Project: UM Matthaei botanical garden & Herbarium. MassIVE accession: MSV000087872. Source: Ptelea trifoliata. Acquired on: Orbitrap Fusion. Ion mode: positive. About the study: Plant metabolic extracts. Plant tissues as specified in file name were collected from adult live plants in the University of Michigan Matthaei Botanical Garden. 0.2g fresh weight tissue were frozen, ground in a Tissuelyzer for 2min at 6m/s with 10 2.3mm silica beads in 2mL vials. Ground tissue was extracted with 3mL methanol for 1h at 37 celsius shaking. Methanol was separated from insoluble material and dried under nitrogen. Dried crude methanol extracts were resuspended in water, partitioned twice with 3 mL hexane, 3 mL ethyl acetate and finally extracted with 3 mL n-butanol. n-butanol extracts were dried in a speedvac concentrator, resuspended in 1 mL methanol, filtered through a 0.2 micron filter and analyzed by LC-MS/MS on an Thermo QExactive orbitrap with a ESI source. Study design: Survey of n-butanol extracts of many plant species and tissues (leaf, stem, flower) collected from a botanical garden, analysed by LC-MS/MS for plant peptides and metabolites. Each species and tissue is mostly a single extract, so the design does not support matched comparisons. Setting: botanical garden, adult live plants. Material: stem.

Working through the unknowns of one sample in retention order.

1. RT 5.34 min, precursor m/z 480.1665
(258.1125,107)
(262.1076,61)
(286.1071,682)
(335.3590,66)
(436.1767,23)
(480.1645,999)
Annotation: Ion formula probably C26H26NO8+. A better scan would help confirm this.
Peak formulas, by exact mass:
258.1125: C15H16NO3+
262.1076: C14H16NO4+
286.1071: C16H16NO4+
480.1645: precursor

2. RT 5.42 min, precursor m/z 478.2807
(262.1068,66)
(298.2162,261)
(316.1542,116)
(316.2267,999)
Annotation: C26H40NO7+; most likely C26H39NO7 as [M+H]+. No structure assigned.
Peak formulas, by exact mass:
262.1068: C14H16NO4+
298.2162: C20H28NO+
316.1542: C18H22NO4+
316.2267: C20H30NO2+

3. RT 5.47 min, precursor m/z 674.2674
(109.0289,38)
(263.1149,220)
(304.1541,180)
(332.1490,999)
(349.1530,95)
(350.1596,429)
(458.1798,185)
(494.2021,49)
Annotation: Ion formula probably C30H44NO16+.
Peak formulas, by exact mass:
263.1149: C14H17NO4+•
304.1541: C17H22NO4+
332.1490: C18H22NO5+
350.1596: C18H24NO6+
458.1798: C21H30O11+•
494.2021: C24H32NO10+

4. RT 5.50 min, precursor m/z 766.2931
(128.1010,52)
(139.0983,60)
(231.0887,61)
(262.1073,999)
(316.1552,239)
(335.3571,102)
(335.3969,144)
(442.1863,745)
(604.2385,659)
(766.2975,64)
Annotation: Ion formula probably C34H49NNaO17+. This ion alone may not settle the call.
Peak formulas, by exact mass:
262.1073: C14H16NO4+
316.1552: C18H22NO4+
766.2975: precursor

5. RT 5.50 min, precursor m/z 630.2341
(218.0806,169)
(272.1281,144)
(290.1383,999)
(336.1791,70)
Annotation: Formula candidates: C35H36NO10+ (74% of fragment height). If C35H36NO10+: fragments: 336.1791 C18H26NO5+, 290.1383 C16H20NO4+, 272.1281 C16H18NO3+, 218.0806 C12H12NO3+.

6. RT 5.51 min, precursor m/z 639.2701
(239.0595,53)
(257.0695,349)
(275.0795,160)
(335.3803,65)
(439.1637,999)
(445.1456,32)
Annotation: Formula candidates: C23H44N4NaO15+ (76% of fragment height).

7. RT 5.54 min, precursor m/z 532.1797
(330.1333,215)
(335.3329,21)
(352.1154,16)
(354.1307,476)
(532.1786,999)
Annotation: Ion formula probably C24H31NNaO11+. This ion alone may not settle the call.
Peak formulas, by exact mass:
330.1333: C18H20NO5+
354.1307: C18H21NNaO5+
532.1786: precursor

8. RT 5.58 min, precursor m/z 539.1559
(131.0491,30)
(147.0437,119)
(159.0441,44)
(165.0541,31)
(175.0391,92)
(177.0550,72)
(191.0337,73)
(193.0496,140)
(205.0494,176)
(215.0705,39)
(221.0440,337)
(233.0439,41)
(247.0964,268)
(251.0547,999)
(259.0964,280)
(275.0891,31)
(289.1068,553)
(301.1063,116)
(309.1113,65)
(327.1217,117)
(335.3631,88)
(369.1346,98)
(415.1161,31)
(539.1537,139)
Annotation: Formula candidates: C28H27O11+ (96% of fragment height).

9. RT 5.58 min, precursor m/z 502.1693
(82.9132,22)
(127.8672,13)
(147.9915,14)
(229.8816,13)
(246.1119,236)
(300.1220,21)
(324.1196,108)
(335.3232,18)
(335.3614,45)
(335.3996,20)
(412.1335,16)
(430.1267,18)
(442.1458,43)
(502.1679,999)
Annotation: C23H29NNaO10+; most likely C23H29NO10 as [M+Na]+. No structure assigned. A better scan would help confirm this.
Peak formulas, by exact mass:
246.1119: C14H16NO3+
324.1196: C17H19NNaO4+
442.1458: C21H25NNaO8+ (C2H4O2 lost)
502.1679: precursor

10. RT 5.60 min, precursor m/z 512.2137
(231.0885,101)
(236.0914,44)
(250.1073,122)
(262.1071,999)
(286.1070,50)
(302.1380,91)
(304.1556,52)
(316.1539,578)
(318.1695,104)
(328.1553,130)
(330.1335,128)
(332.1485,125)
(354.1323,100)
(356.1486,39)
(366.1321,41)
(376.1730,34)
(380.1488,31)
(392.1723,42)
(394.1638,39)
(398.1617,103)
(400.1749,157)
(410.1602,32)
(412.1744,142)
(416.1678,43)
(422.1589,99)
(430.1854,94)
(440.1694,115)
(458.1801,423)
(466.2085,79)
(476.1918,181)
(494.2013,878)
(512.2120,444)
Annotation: C24H34NO11+; most likely C24H33NO11 as [M+H]+. No structure assigned.
Peak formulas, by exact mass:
231.0885: C13H13NO3+•
236.0914: C12H14NO4+
250.1073: C13H16NO4+
262.1071: C14H16NO4+
286.1070: C16H16NO4+
302.1380: C17H20NO4+
304.1556: C17H22NO4+
316.1539: C18H22NO4+
318.1695: C18H24NO4+
328.1553: C19H22NO4+
330.1335: C18H20NO5+
332.1485: C18H22NO5+
354.1323: C17H22O8+•
392.1723: C20H26NO7+
398.1617: C22H24NO6+
400.1749: C22H26NO6+
412.1744: C23H26NO6+
422.1589: C24H24NO6+ (H10O5 lost)
430.1854: C23H28NO7+ (CH6O4 lost)
440.1694: C24H26NO7+ (H8O4 lost)
458.1801: C24H28NO8+ (3 H2O lost)
466.2085: C23H32NO9+ (CH2O2 lost)
476.1918: C24H30NO9+ (2 H2O lost)
494.2013: C24H32NO10+ (H2O lost)
512.2120: precursor

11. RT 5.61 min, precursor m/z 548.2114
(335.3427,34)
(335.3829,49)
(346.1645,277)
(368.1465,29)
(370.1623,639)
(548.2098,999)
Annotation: Ion formula probably C25H35NNaO11+. This ion alone may not settle the call.
Peak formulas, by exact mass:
368.1465: C19H23NNaO5+
370.1623: C19H25NNaO5+
548.2098: precursor

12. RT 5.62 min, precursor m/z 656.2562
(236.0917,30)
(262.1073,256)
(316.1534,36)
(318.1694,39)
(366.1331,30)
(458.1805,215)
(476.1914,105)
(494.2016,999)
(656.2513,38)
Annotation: C30H42NO15+; most likely C30H41NO15 as [M+H]+. No structure assigned.
Peak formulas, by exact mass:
262.1073: C14H16NO4+
458.1805: C24H28NO8+
476.1914: C24H30NO9+
494.2016: C24H32NO10+
656.2513: precursor

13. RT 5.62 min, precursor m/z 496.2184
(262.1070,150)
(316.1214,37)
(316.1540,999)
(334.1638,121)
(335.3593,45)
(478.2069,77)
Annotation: Neutral losses: C6H12O6 to 316.1540. Formula candidates: C25H38NO5S2+ (70% of fragment height).

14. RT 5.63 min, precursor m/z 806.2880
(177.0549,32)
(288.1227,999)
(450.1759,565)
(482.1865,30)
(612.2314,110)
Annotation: Ion formula probably C38H48NO18+. This ion alone may not settle the call.
Peak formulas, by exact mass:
288.1227: C16H18NO4+
450.1759: C22H28NO9+
612.2314: C28H38NO14+

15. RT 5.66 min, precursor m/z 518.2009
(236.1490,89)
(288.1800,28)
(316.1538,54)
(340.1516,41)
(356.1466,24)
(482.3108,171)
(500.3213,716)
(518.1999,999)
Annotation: Ion formula C24H33NNaO10+; adduct and structure open. A better scan would help confirm this.

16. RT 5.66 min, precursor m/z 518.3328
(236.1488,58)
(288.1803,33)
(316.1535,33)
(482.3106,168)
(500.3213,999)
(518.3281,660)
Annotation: Ion formula C26H48NO9+; adduct and structure open. A better scan would help confirm this.
Peak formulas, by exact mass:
236.1488: C10H22NO5+
482.3106: C26H44NO7+ (2 H2O lost)
500.3213: C26H46NO8+ (H2O lost)
518.3281: precursor
